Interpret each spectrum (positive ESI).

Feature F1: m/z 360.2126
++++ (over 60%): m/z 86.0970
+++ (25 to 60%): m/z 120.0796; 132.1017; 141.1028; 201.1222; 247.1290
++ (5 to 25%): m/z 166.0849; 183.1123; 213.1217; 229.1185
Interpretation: Main product ions: 201.1222 C9H17N2O3+, 132.1017 C6H14NO2+, 86.0970 C5H12N+. Tentatively Leu-Asp-Ile, CCC(C)C(NC(=O)C(CC(=O)O)NC(=O)C(N)CC(C)C)C(=O)O or a related isomer (C16H29N3O6, [M+H]+). tR 210 s.
Candidates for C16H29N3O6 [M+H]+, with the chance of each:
- Ile-Asp-Ile, CCC(C)C(N)C(=O)NC(CC(=O)O)C(=O)NC(C(=O)O)C(C)CC (13%)
- Leu-Asp-Ile, CCC(C)C(NC(=O)C(CC(=O)O)NC(=O)C(N)CC(C)C)C(=O)O (8%)
- Ile-Asp-Leu, CCC(C)C(N)C(=O)NC(CC(=O)O)C(=O)NC(CC(C)C)C(=O)O (6%)
- Leu-Asp-Leu, CC(C)CC(N)C(=O)NC(CC(=O)O)C(=O)NC(CC(C)C)C(=O)O (6%)
- other (67%)

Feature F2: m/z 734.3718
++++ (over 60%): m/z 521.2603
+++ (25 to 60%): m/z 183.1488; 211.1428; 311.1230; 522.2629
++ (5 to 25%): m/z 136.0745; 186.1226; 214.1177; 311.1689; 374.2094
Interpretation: Likely formula C34H51N7O11 ([M+H]+, ion C34H52N7O11+). This scan alone may not settle the call. tR 213 s.

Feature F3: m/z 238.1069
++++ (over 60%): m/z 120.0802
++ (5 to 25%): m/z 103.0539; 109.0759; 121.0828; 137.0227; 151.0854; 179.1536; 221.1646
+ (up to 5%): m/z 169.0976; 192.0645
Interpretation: Assigned ions: 192.0645 C10H10NO3+, 137.0227 C7H5O3+, 120.0802 C8H10N+, 103.0539 C8H7+. Likely N-lactoyl-phenylalanine, CC(O)C(=O)NC(Cc1ccccc1)C(=O)O (C12H15NO4, [M+H]+). tR 216 s.
Candidates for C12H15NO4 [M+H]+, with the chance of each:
- N-lactoyl-phenylalanine, CC(O)C(=O)NC(Cc1ccccc1)C(=O)O (86%)
- other (14%)

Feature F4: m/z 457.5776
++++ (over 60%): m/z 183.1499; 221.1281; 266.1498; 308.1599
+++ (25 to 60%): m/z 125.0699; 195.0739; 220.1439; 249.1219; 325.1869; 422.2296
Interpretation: Unassigned. tR 219 s.

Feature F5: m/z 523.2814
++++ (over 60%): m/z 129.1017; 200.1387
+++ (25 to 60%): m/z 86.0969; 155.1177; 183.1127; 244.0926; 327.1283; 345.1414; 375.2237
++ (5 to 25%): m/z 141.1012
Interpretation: Low-mass fragments fit 155.1177 C8H15N2O+, 86.0969 C5H12N+. Possible markers: 86.0969 (leucine or isoleucine immonium). tR 220 s.

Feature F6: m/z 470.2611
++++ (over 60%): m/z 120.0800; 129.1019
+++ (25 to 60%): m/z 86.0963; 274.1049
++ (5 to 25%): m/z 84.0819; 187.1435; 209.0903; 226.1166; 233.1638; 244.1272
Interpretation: Low-mass fragments fit 120.0800 C8H10N+, 86.0963 C5H12N+. Possible markers: 120.0800 (phenylalanine immonium), 86.0963 (leucine or isoleucine immonium). tR 223 s.

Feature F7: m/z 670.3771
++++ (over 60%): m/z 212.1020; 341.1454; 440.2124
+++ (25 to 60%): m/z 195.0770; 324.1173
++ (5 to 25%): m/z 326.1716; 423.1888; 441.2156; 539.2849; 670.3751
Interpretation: Peaks explained: 440.2124 C19H30N5O7+, 324.1173 C14H18N3O6+, 212.1020 C9H14N3O3+, 195.0770 C9H11N2O3+. Tentative composition C30H52N7O10+. tR 229 s.

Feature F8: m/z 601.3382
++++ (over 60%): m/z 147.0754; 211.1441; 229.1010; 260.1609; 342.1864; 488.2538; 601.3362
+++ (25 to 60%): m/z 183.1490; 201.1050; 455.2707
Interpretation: Assigned ions: 260.1609 C11H22N3O4+, 211.1441 C11H19N2O2+. Likely formula C27H48N6O7S ([M+H]+, ion C27H49N6O7S+). tR 231 s.

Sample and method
Source given for the study: food metagenome
Mass spectrometer: maXis
Method: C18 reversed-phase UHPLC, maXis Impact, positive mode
Extract: ethanol
Material: turkey
Data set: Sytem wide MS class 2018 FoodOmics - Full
